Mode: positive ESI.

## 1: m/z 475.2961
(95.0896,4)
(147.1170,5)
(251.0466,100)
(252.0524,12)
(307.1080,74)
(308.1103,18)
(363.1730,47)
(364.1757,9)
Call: Best ion formula, uncertain: C28H44O4P+. This spectrum alone may not be enough to confirm it. (p = 0.64). Observed at 421 s.
Structure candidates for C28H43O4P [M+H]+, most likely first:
- bis(2,4-ditert-butylphenyl) hydrogen phosphate, CC(C)(C)c1ccc(OP(=O)(O)Oc2ccc(C(C)(C)C)cc2C(C)(C)C)c(C(C)(C)C)c1: 0.19
- bis(3,5-ditert-butyl-4-hydroxyphenyl)phosphinic acid, CC(C)(C)c1cc(P(=O)(O)c2cc(C(C)(C)C)c(O)c(C(C)(C)C)c2)cc(C(C)(C)C)c1O: 0.03
- CC(C)(C)c1cc(-c2cc(C(C)(C)C)cc(C(C)(C)C)c2OP(O)O)c(O)c(C(C)(C)C)c1: 0.03
- bis(3,5-ditert-butylphenyl) hydrogen phosphate, CC(C)(C)c1cc(OP(=O)(O)Oc2cc(C(C)(C)C)cc(C(C)(C)C)c2)cc(C(C)(C)C)c1: 0.03
- not listed: 0.72
Peak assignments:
- 363.1730: C20H28O4P+
- 251.0466: C12H12O4P+
- 147.1170: C11H15+

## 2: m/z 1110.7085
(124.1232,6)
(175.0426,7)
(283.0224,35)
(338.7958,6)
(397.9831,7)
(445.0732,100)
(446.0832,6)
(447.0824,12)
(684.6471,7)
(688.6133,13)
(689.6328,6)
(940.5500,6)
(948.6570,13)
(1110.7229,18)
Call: Best ion formula, uncertain: C54H106NNaO18P+. This ion alone may not settle the call. (p = 0.66). Observed at 427 s.
Peak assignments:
- 684.6471: C42H87NO3P+

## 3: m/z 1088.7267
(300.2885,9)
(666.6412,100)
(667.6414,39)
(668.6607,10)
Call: Best ion formula, uncertain: C54H107NO18P+. (p = 0.73). Observed at 429 s.
Structure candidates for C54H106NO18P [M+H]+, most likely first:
- MIPC t18:0/24:0, CCCCCCCCCCCCCCCCCCCCCCC(O)C(=O)NC(COP(=O)(O)OC1C(O)C(O)C(O)C(O)C1OC1OC(CO)C(O)C(O)C1O)C(O)C(O)CCCCCCCCCCCCCC: 0.15
- not listed: 0.85
Peak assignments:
- 668.6607: C42H86NO4+
- 666.6412: C42H84NO4+

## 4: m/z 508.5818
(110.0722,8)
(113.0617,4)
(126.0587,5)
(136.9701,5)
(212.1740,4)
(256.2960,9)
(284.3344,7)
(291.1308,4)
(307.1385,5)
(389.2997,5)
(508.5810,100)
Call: Best ion formula, uncertain: C35H74N+. Observed at 432 s.

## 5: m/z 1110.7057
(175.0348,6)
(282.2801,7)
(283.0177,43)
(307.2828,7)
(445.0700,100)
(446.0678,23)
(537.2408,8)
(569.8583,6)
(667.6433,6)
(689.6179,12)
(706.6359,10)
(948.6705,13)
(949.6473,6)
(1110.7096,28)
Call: Best ion formula, uncertain: C54H106NNaO18P+. A better scan would help confirm this. (p = 0.72). Observed at 433 s.
Peak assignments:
- 1110.7096: C54H106NNaO18P+ precursor
- 282.2801: C18H36NO+

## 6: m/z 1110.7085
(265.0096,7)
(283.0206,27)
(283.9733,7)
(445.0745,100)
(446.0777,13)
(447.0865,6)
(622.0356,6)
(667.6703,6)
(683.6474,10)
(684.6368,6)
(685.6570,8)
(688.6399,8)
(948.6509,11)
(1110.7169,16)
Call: Best ion formula, uncertain: C54H106NNaO18P+. A better scan would help confirm this. (p = 0.71). Observed at 436 s.
Peak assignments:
- 1110.7169: C54H106NNaO18P+ precursor
- 688.6399: C41H87NO4P+
- 683.6474: C43H88O3P+
- 265.0096: C6H11NaO8P+

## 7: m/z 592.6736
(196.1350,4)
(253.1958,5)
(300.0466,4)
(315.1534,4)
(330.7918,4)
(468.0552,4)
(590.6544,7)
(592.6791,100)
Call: Best ion formula, uncertain: C41H86N+. A better scan would help confirm this. Observed at 441 s.

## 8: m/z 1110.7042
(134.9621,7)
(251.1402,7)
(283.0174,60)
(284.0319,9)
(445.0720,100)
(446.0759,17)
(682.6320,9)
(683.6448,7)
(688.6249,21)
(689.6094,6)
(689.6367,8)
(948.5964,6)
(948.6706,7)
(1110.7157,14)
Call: Ion C54H106NNaO18P+, likely [M+Na]+ of C54H106NO18P; structure open. Observed at 442 s.

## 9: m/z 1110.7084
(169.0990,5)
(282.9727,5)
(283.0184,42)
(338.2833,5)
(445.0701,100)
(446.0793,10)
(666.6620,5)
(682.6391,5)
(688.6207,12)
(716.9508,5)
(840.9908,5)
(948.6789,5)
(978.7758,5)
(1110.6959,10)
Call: Best ion formula, uncertain: C54H106NNaO18P+. A better scan would help confirm this. (p = 0.72). Observed at 443 s.

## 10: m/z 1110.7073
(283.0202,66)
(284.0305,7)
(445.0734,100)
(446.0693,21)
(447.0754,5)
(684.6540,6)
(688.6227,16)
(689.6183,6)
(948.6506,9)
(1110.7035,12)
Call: Best ion formula, uncertain: C54H106NNaO18P+. A better scan would help confirm this. (p = 0.66). Observed at 477 s.
Peak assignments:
- 1110.7035: C54H106NNaO18P+ precursor
- 283.0202: C6H13NaO9P+

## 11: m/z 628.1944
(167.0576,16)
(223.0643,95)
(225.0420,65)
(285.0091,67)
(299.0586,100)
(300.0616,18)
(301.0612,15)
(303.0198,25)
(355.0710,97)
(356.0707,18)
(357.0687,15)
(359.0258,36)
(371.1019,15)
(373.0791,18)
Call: Reads as siloxane background ion. (p = 0.95). Observed at 494 s.

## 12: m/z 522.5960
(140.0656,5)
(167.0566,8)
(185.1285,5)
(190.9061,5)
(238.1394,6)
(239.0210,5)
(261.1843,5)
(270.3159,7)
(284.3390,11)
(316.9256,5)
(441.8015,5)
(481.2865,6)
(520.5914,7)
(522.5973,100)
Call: Best ion formula, uncertain: C36H76N+. Observed at 514 s.

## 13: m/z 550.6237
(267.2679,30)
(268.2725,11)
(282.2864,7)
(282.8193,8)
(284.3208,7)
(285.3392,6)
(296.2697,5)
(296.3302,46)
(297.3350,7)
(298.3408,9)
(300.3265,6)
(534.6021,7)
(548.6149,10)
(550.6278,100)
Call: The ion is C38H80N+. A better scan would help confirm this. Observed at 515 s.

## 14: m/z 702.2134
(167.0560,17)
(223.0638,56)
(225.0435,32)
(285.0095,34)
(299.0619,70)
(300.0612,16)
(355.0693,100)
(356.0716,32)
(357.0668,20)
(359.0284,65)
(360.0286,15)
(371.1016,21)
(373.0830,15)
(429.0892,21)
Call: Reads as siloxane background ion. (p = 0.95). Observed at 517 s.

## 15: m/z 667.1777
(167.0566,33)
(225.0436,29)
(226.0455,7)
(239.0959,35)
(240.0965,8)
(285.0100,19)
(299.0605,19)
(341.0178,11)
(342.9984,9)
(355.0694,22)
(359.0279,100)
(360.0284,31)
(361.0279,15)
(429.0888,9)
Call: Reads as siloxane background ion. (p = 0.95). Observed at 517 s.

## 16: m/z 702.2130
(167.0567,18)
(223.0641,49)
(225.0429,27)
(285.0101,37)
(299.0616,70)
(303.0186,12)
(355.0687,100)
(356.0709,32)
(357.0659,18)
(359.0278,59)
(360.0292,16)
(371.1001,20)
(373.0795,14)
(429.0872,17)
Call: Reads as siloxane background ion. (p = 0.95). Observed at 518 s.

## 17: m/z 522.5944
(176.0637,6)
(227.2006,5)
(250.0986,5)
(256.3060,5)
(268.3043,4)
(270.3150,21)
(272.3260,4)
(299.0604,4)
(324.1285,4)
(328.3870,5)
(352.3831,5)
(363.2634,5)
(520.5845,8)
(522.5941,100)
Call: Formula candidates: C36H76N+ (30% of fragment height). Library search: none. Observed at 524 s.

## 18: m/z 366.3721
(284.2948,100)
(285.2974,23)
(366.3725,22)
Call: [M+H]+ of C24H47NO; a weak lead is N-cyclohexyloctadecanamide, CCCCCCCCCCCCCCCCCC(=O)NC1CCCCC1 or something close to it. (p = 0.66). Observed at 525 s.
Structure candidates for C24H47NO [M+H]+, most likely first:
- N-cyclohexyloctadecanamide, CCCCCCCCCCCCCCCCCC(=O)NC1CCCCC1: 0.66
- not listed: 0.34
Peak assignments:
- 366.3725: C24H48NO+ precursor
- 284.2948: C18H38NO+

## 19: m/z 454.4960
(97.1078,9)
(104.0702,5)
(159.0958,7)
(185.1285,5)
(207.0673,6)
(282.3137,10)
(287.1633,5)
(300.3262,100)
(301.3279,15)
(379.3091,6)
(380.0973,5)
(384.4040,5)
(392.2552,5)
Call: Best ion formula, uncertain: C30H64NO+. (p = 0.81). Observed at 528 s.
Peak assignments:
- 300.3262: C19H42NO+

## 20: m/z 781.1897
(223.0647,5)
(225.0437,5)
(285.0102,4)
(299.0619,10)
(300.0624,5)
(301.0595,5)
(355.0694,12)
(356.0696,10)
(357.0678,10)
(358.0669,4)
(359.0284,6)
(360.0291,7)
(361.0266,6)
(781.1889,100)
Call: Reads as siloxane background ion. (p = 0.95). Observed at 541 s.

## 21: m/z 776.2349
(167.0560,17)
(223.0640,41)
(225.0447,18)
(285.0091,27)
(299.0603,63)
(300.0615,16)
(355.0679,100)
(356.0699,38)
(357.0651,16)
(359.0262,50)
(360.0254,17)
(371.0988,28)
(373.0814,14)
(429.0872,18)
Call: Reads as siloxane background ion. (p = 0.95). Observed at 542 s.

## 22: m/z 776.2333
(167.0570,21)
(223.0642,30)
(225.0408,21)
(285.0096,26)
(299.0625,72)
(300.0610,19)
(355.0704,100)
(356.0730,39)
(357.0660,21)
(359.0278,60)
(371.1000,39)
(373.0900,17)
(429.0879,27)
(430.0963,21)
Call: Reads as siloxane background ion. (p = 0.95). Observed at 543 s.

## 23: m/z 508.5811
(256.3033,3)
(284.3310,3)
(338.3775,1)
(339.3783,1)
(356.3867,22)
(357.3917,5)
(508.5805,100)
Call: Best ion formula, uncertain: C35H74N+. A better scan would help confirm this. Observed at 552 s.

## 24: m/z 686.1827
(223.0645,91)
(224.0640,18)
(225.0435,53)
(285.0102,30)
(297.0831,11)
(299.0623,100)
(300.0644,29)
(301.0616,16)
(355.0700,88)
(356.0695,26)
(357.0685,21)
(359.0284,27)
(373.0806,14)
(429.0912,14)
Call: Reads as siloxane background ion. (p = 0.95). Observed at 554 s.

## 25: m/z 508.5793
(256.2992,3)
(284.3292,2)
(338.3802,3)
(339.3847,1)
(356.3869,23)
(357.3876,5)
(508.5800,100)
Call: Best ion formula, uncertain: C35H74N+. A better scan would help confirm this. Observed at 555 s.

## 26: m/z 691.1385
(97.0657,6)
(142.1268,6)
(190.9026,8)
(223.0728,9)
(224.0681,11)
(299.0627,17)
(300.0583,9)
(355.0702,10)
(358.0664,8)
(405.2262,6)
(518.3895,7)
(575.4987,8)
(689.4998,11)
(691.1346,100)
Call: Low-mass fragments fit 97.0657 C6H9O+. No confident formula. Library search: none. Observed at 557 s.

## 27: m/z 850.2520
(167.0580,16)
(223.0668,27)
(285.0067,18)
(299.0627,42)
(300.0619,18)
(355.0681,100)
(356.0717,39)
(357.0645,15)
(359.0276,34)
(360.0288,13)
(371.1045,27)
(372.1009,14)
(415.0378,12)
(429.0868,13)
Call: Reads as siloxane background ion. (p = 0.95). Observed at 566 s.

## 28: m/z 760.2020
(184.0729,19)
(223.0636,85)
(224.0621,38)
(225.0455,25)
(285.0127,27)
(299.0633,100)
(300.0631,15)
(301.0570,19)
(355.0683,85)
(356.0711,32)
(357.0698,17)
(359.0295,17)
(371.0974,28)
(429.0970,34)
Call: Reads as siloxane background ion. (p = 0.95). Observed at 579 s.

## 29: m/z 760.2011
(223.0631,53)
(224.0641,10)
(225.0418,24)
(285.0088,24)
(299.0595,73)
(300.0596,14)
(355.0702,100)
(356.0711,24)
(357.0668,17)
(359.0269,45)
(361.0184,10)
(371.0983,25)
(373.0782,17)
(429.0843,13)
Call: Reads as siloxane background ion. A better scan would help confirm this. (p = 0.93). Observed at 583 s.

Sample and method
Acquired on: maXis
Run type: blank
Method: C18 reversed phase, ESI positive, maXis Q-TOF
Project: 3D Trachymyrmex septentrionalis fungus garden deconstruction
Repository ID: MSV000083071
